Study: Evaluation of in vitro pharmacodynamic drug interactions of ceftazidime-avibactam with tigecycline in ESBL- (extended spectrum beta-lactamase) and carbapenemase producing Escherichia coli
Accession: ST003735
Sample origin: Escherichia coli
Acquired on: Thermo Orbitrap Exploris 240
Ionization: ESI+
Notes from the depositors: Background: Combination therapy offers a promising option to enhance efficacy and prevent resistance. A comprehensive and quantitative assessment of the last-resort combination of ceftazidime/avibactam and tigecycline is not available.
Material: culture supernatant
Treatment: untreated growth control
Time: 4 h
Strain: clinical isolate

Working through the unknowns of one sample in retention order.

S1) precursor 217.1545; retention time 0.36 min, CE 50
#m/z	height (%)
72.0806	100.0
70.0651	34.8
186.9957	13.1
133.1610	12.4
[M+H]+ of C10H20N2O3; a weak lead is Valylvaline, CC(C)C(N)C(=O)NC(C(=O)O)C(C)C or something close to it. Class: Carboxylic acids and derivatives.
Structure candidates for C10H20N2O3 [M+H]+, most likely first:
  Valylvaline, CC(C)C(N)C(=O)NC(C(=O)O)C(C)C, p=0.52
  not listed, p=0.48
Peak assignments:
  m/z 70.0651 C4H8N+
  m/z 72.0806 C4H10N+

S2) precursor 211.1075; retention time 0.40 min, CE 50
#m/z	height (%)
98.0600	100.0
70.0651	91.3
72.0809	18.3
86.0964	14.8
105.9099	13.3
C10H15N2O3+; most likely C10H14N2O3 as [M+H]+. No structure assigned. The spectrum may be mixed.
Peak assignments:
  m/z 70.0651 C4H8N+
  m/z 72.0809 C4H10N+
  m/z 86.0964 C5H12N+
  m/z 98.0600 C5H8NO+

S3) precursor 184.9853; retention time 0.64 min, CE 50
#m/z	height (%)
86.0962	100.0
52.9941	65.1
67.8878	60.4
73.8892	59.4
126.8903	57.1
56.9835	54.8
Reads as inorganic or metal-containing ion.

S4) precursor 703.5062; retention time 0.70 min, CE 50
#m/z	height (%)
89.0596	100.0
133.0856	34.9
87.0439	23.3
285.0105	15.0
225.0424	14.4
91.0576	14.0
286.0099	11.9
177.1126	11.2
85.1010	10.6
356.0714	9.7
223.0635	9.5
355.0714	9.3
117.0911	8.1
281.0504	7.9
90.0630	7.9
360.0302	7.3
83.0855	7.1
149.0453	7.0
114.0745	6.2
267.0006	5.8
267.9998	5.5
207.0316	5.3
Fragments with one fitting formula: 149.0453 C6H5N4O+, 133.0856 C6H13O3+, 117.0911 C6H13O2+, 89.0596 C4H9O2+, 87.0439 C4H7O2+, 85.1010 C6H13+, 83.0855 C6H11+.

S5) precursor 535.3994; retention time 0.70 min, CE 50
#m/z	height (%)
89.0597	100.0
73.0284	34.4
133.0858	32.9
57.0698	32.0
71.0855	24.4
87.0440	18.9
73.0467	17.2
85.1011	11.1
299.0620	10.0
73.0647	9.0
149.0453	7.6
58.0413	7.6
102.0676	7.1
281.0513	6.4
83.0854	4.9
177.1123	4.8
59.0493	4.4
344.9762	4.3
Fragments with one fitting formula: 149.0453 C6H5N4O+, 133.0858 C6H13O3+, 89.0597 C4H9O2+, 87.0440 C4H7O2+, 85.1011 C6H13+, 73.0647 C4H9O+, 73.0284 C3H5O2+, 71.0855 C5H11+, 57.0698 C4H9+.

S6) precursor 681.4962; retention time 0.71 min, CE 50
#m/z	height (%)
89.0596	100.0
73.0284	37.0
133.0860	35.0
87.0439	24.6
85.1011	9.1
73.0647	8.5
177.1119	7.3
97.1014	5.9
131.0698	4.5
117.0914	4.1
Fragments with one fitting formula: 133.0860 C6H13O3+, 97.1014 C7H13+, 89.0596 C4H9O2+, 87.0439 C4H7O2+, 85.1011 C6H13+, 73.0647 C4H9O+, 73.0284 C3H5O2+. Formula candidates: C36H73O9S+, score 0.09. The spectrum may be mixed.

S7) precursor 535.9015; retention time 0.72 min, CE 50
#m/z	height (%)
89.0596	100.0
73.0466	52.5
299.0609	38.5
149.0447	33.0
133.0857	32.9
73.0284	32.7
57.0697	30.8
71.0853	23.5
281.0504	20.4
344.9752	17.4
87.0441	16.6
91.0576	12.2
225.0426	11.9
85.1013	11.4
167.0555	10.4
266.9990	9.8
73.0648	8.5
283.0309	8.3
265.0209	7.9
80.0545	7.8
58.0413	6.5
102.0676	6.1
Fragments with one fitting formula: 149.0447 C5H9O5+, 133.0857 C6H13O3+, 89.0596 C4H9O2+, 87.0441 C4H7O2+, 85.1013 C6H13+, 73.0648 C4H9O+, 73.0284 C3H5O2+, 71.0853 C5H11+, 57.0697 C4H9+.

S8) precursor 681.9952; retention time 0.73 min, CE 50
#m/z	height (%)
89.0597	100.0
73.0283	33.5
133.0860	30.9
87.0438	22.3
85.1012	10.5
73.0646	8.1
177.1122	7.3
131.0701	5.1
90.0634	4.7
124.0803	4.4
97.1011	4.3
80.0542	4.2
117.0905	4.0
Fragments with one fitting formula: 133.0860 C6H13O3+, 131.0701 C6H11O3+, 89.0597 C4H9O2+, 87.0438 C4H7O2+, 85.1012 C6H13+, 73.0646 C4H9O+, 73.0283 C3H5O2+.

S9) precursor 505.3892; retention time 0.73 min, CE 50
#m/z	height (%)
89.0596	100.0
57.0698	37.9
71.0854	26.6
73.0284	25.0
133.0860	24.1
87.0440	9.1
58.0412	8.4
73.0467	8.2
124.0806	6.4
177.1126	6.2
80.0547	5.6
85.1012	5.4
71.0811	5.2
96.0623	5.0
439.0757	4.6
Fragments with one fitting formula: 133.0860 C6H13O3+, 89.0596 C4H9O2+, 87.0440 C4H7O2+, 85.1012 C6H13+, 73.0284 C3H5O2+, 71.0854 C5H11+, 57.0698 C4H9+.

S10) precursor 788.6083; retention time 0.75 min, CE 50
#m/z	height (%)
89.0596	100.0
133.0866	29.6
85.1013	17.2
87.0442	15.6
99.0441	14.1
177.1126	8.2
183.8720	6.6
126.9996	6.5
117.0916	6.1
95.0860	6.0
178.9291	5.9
[M+NH4]+ of C40H82O13; a weak lead is CCCCCCCCCCCCCCCCOCCOCCOCCOCCOCCOCCOCCOCCOCCOCCOCCOCCO or something close to it. Class: Organooxygen compounds.
Structure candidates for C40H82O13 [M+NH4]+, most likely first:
  CCCCCCCCCCCCCCCCOCCOCCOCCOCCOCCOCCOCCOCCOCCOCCOCCOCCO, p=0.38
  CCCCCCCCC(CCCCCC)COCCOCCOCCOCCOCCOCCOCCOCCOCCOCCOCCOCCO, p=0.05
  CCCCCCCCCCCCC(CC)COCCOCCOCCOCCOCCOCCOCCOCCOCCOCCOCCOCCO, p=0.04
  not listed, p=0.53
Peak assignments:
  m/z 85.1013 C6H13+
  m/z 87.0442 C4H7O2+
  m/z 89.0596 C4H9O2+
  m/z 95.0860 C7H11+
  m/z 99.0441 C5H7O2+
  m/z 117.0916 C6H13O2+
  m/z 133.0866 C6H13O3+
  m/z 177.1126 C8H17O4+

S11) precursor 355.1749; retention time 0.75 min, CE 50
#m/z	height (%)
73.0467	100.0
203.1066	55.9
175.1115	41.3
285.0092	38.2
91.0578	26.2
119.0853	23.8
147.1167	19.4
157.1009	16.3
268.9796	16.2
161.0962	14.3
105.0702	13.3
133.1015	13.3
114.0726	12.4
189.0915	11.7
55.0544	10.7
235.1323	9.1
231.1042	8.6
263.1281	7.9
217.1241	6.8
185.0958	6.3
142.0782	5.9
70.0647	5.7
C18H27O7+; most likely C18H26O7 as [M+H]+. No structure assigned.
Peak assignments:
  m/z 55.0544 C4H7+
  m/z 105.0702 C8H9+
  m/z 119.0853 C9H11+
  m/z 133.1015 C10H13+
  m/z 147.1167 C11H15+
  m/z 157.1009 C12H13+
  m/z 161.0962 C11H13O+
  m/z 175.1115 C12H15O+
  m/z 185.0958 C13H13O+
  m/z 189.0915 C12H13O2+
  m/z 203.1066 C13H15O2+
  m/z 235.1323 C14H19O3+
  m/z 263.1281 C15H19O4+ loss of C3H8O3

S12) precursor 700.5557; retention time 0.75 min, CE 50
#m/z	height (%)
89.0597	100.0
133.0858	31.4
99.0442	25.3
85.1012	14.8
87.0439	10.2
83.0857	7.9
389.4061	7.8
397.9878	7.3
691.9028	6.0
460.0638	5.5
Ion formula probably C36H78NO11+. The call may need more than this one scan.
Peak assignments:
  m/z 83.0857 C6H11+
  m/z 85.1012 C6H13+
  m/z 87.0439 C4H7O2+
  m/z 89.0597 C4H9O2+
  m/z 99.0442 C5H7O2+
  m/z 133.0858 C6H13O3+

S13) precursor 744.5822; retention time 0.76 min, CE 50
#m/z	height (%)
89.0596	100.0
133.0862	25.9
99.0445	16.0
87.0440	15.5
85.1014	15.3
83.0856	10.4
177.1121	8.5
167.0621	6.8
Ion formula probably C38H82NO12+. The call may need more than this one scan.
Peak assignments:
  m/z 83.0856 C6H11+
  m/z 85.1014 C6H13+
  m/z 87.0440 C4H7O2+
  m/z 89.0596 C4H9O2+
  m/z 99.0445 C5H7O2+
  m/z 133.0862 C6H13O3+
  m/z 177.1121 C8H17O4+

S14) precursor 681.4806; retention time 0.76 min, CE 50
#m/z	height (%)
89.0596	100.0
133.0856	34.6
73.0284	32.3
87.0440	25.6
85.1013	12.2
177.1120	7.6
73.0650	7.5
Ion formula probably C42H67NO4P+. What was isolated is the M+1 isotope of that ion. The spectrum may be mixed.

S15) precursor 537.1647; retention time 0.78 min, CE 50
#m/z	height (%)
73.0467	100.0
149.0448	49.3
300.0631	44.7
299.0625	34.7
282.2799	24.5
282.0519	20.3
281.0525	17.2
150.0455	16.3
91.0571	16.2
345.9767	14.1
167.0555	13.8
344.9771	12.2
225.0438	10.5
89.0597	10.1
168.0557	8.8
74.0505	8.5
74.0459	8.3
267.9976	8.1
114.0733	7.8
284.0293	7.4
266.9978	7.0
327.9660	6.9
Fragments with one fitting formula: 168.0557 C10H6N3+, 89.0597 C4H9O2+.

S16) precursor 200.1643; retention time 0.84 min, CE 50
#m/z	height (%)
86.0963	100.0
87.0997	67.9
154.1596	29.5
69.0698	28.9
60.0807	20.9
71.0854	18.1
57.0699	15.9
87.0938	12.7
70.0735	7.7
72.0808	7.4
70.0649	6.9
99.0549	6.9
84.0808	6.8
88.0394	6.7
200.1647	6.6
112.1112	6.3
C11H22NO2+; most likely C11H21NO2 as [M+H]+. No structure assigned. Class: Carboxylic acids and derivatives.
Peak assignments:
  m/z 57.0699 C4H9+
  m/z 60.0807 C3H10N+
  m/z 69.0698 C5H9+
  m/z 70.0649 C4H8N+
  m/z 71.0854 C5H11+
  m/z 72.0808 C4H10N+
  m/z 84.0808 C5H10N+
  m/z 86.0963 C5H12N+
  m/z 88.0394 C3H6NO2+
  m/z 112.1112 C7H14N+ loss of C4H8O2
  m/z 154.1596 C10H20N+ loss of CH2O2
  m/z 200.1647 C11H22NO2+ precursor

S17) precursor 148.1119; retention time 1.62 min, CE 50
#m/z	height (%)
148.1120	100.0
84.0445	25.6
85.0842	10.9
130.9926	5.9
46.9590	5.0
Ion formula probably C10H14N+. Another ion of the same compound would help confirm this. The spectrum may be mixed.

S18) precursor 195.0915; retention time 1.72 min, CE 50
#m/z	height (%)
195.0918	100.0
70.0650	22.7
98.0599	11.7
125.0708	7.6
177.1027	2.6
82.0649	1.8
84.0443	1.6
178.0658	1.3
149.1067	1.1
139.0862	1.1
Ion formula probably C13H11N2+.

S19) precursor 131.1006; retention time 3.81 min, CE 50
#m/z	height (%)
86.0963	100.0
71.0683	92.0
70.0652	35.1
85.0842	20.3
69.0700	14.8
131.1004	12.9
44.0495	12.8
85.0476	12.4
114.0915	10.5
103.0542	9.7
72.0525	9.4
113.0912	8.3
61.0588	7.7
The ion is C5H12N3O+. What was isolated is the M+1 isotope of that ion. The spectrum may be mixed.

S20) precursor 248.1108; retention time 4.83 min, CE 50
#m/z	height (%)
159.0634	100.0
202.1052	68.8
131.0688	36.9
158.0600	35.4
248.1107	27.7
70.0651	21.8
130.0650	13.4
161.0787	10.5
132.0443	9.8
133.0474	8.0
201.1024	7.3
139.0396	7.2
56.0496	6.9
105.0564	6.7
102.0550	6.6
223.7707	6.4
The ion is C13H15N2O3+. What was isolated is the M+1 isotope of that ion.

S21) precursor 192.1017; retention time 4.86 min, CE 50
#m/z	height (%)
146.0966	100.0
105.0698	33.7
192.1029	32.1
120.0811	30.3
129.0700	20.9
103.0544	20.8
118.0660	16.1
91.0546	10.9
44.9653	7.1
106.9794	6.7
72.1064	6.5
Likely 2-[(2-hydroxy-2-phenylethyl)amino]propanoic acid, CC(NCC(O)c1ccccc1)C(=O)O or a close isomer (C11H15NO3, [M+H-H2O]+).
Structure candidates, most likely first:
  2-[(2-hydroxy-2-phenylethyl)amino]propanoic acid, CC(NCC(O)c1ccccc1)C(=O)O as [M+H-H2O]+, p=0.44
  2-[[(E)-2-phenylethenyl]amino]propanoic acid, CC(NC=Cc1ccccc1)C(=O)O as [M+H]+, p=0.08
  2-(1,3-dihydroisoindol-2-yl)propanoic acid, CC(C(=O)O)N1Cc2ccccc2C1 as [M+H]+, p=0.04
  not listed, p=0.44
Peak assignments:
  m/z 91.0546 C7H7+
  m/z 103.0544 C8H7+ loss of C3H7NO2
  m/z 105.0698 C8H9+ loss of C3H5NO2
  m/z 118.0660 C8H8N+ loss of C3H6O2
  m/z 120.0811 C8H10N+ loss of C3H4O2
  m/z 129.0700 C10H9+ loss of CH5NO2
  m/z 146.0966 C10H12N+ loss of CH2O2
  m/z 192.1029 C11H14NO2+ precursor

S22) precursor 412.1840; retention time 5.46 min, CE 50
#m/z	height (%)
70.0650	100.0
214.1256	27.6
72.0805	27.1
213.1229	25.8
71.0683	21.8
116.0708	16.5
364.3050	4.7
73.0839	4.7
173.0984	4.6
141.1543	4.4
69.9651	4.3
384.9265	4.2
Ion formula probably C17H31KN3O6+. Another ion of the same compound would help confirm this. The spectrum may be mixed.
Peak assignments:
  m/z 70.0650 C4H8N+
  m/z 72.0805 C4H10N+
  m/z 116.0708 C5H10NO2+
  m/z 213.1229 C10H17N2O3+
